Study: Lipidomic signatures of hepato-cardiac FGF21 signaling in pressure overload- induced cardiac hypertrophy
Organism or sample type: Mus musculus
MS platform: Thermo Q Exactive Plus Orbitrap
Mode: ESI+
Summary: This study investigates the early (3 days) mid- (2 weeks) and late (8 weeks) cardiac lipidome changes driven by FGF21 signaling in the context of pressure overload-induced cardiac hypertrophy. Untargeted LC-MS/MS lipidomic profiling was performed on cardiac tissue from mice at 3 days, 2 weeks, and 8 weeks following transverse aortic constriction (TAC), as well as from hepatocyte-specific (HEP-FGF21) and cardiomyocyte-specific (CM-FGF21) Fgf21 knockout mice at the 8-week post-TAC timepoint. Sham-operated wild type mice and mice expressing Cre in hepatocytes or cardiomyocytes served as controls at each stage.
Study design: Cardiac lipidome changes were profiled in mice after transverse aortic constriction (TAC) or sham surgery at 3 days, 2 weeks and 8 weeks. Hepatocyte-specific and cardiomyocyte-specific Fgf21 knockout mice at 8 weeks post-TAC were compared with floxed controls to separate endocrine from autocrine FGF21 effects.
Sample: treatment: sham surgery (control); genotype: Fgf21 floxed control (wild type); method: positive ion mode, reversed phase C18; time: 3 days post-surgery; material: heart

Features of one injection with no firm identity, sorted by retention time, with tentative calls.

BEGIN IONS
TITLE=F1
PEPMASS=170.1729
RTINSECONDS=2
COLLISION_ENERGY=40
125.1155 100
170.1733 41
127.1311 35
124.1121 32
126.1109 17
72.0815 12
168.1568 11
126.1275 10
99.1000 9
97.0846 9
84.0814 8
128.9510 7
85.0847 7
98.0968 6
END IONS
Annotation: Ion formula C10H21N2+; adduct and structure open. What was isolated is the M+1 isotope of that ion.

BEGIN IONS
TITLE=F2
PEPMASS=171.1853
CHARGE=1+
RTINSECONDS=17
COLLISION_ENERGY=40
100.1124 100 C6H14N+ loss of C4H9N
72.0815 11 C4H10N+ loss of C6H13N
72.0451 9
89.0715 7
55.0551 6 C4H7+
128.1434 5 C8H18N+ loss of C2H5N
171.1856 4 C10H23N2+ (precursor)
111.0919 3
83.0861 2
END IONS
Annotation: Likely formula C10H22N2 ([M+H]+, ion C10H23N2+). Estimated probability 0.89.

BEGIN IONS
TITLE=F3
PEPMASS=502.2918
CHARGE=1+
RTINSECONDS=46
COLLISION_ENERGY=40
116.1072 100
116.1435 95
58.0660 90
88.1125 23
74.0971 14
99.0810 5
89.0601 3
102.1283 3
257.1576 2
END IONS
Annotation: Ranked ion formulas (unconfirmed): C25H45NO7P+ 0.72; C27H40N3O6+ 0.13. The first would be C25H44NO7P as [M+H]+. Under C25H45NO7P+: main product ions: 116.1435 C7H18N+, 116.1072 C6H14NO+, 99.0810 C6H11O+, 88.1125 C5H14N+, 74.0971 C4H12N+, 58.0660 C3H8N+.

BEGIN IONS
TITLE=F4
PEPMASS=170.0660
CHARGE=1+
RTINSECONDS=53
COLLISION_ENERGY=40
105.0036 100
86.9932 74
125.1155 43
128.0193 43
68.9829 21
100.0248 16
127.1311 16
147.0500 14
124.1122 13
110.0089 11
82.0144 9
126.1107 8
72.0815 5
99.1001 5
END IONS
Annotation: Likely magnesium adduct ion: MgC6H12NO3+. Estimated probability 0.86.

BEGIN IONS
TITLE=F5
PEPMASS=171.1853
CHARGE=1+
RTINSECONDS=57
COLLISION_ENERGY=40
100.1124 100 C6H14N+ loss of C4H9N
72.0815 10 C4H10N+ loss of C6H13N
72.0451 8
89.0714 8
55.0551 6 C4H7+
128.1435 5 C8H18N+ loss of C2H5N
171.1855 4 C10H23N2+ (precursor)
83.0862 2
111.0920 2
END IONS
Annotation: Likely formula C10H22N2 ([M+H]+, ion C10H23N2+). Estimated probability 0.89.

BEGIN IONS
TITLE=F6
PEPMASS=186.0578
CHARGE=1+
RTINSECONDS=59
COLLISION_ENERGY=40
186.0578 100 C8H12NO2S+ (precursor)
106.0654 34 C7H8N+ loss of CH4O2S
115.9541 15
93.0578 11 C6H7N+•
168.0472 9
133.9646 7
84.9603 7
72.0816 6 C4H10N+
59.9414 5
98.0967 4 C6H12N+ loss of C2O2S
75.9359 3
70.0656 3 C4H8N+
162.9673 3
117.9697 3
END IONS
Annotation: Ion formula probably C8H12NO2S+. The call may need more than this one scan. Estimated probability 0.52.

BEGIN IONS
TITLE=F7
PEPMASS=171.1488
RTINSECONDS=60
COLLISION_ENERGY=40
100.1124 100 C6H14N+ loss of C3H5NO
72.0815 10 C4H10N+ loss of C5H9NO
171.1491 9 C9H19N2O+ (precursor)
89.0714 7 C3H9N2O+ loss of C6H10
72.0451 7 C3H6NO+ loss of C6H13N
55.0551 5 C4H7+
128.1433 5 C8H18N+ loss of HNCO
END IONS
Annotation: Likely formula C9H18N2O ([M+H]+, ion C9H19N2O+). Estimated probability 0.87. The spectrum may be mixed.
Chance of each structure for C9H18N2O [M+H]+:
2-amino-N-cyclohexylpropanamide, CC(N)C(=O)NC1CCCCC1 0.21
not listed 0.79

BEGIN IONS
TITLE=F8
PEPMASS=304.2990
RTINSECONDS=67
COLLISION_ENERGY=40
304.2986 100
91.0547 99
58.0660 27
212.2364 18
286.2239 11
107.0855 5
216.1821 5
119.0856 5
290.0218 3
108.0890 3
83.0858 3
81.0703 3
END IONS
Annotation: Ranked ion formulas (unconfirmed): C21H38N+ 0.69. Under C21H38N+: fragment formulas: 119.0856 C9H11+, 107.0855 C8H11+, 91.0547 C7H7+, 58.0660 C3H8N+. The spectrum may be mixed.

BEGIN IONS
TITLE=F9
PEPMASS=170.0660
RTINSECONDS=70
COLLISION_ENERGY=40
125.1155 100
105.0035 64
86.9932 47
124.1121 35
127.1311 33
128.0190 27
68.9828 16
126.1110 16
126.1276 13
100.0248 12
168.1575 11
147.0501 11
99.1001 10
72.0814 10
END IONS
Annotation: Likely magnesium adduct ion: MgC6H12NO3+. Estimated probability 0.72. The spectrum may be mixed.

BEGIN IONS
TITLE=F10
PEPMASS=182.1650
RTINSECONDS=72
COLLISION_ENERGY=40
139.1228 100 C8H15N2+ loss of C2H5N
111.0918 21 C6H11N2+ loss of C4H9N
97.0765 20 C5H9N2+ loss of C5H11N
98.0970 13 C6H12N+ loss of C4H8N2
70.0658 9 C4H8N+
122.0967 6 C8H12N+ loss of C2H8N2
96.0811 5 C6H10N+ loss of C4H10N2
72.0814 5 C4H10N+
182.1657 5 C10H20N3+ (precursor)
124.0995 4
110.0841 2
123.0806 2
94.0655 2
113.1077 2
END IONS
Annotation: Likely formula C10H19N3 ([M+H]+, ion C10H20N3+). Estimated probability 0.82.

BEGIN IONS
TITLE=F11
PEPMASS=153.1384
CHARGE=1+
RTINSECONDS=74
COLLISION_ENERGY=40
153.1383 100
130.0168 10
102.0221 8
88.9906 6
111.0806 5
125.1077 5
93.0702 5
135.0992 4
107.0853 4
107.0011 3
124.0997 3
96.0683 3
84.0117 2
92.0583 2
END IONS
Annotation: Ion formula probably C9H17N2+.

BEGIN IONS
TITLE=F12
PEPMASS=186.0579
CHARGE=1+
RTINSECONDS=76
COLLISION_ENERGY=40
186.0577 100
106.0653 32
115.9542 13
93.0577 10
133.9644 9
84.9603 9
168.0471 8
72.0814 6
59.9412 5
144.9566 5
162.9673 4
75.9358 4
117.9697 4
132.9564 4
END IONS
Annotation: Ion formula probably C8H12NO2S+. The call may need more than this one scan.

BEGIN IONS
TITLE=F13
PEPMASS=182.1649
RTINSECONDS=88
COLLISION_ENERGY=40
139.1227 100 C8H15N2+ loss of C2H5N
111.0919 24 C6H11N2+ loss of C4H9N
97.0763 19 C5H9N2+ loss of C5H11N
98.0969 12 C6H12N+ loss of C4H8N2
70.0659 9 C4H8N+
72.0815 8 C4H10N+
96.0811 8 C6H10N+ loss of C4H10N2
122.0965 5 C8H12N+ loss of C2H8N2
100.1124 3
124.0996 3
125.1073 3
83.0861 2
55.0549 2
182.1665 2 C10H20N3+ (precursor)
END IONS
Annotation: Likely formula C10H19N3 ([M+H]+, ion C10H20N3+). Estimated probability 0.81.

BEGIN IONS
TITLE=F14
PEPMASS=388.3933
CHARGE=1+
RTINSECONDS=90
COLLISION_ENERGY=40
388.3925 100 C27H50N+ (precursor)
91.0546 72 C7H7+
119.0855 32 C9H11+
58.0659 31 C3H8N+
88.1124 18 C5H14N+
296.3306 16 C20H42N+ loss of C7H8
89.0600 15
133.0858 7
371.2242 6
102.1281 5 C6H16N+
133.1788 4
193.8975 4
59.0194 4
END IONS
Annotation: Likely N-Benzyldimethylstearyl ammonium, CCCCCCCCCCCCCCCCCC[N+](C)(C)Cc1ccccc1 or a close isomer (C27H50N, [M]+). Class: Benzene and substituted derivatives. Estimated probability 0.80. The spectrum may be mixed.
Chance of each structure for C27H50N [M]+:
N-Benzyldimethylstearyl ammonium, CCCCCCCCCCCCCCCCCC[N+](C)(C)Cc1ccccc1 0.80
hexadecyl-dimethyl-(1-phenylpropan-2-yl)azanium, CCCCCCCCCCCCCCCC[N+](C)(C)C(C)Cc1ccccc1 0.12
not listed 0.08

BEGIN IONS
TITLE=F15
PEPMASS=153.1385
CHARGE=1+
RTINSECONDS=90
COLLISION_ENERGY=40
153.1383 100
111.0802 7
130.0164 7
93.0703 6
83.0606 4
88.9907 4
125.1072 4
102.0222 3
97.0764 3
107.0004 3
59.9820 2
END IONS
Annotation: Ion formula probably C9H17N2+.
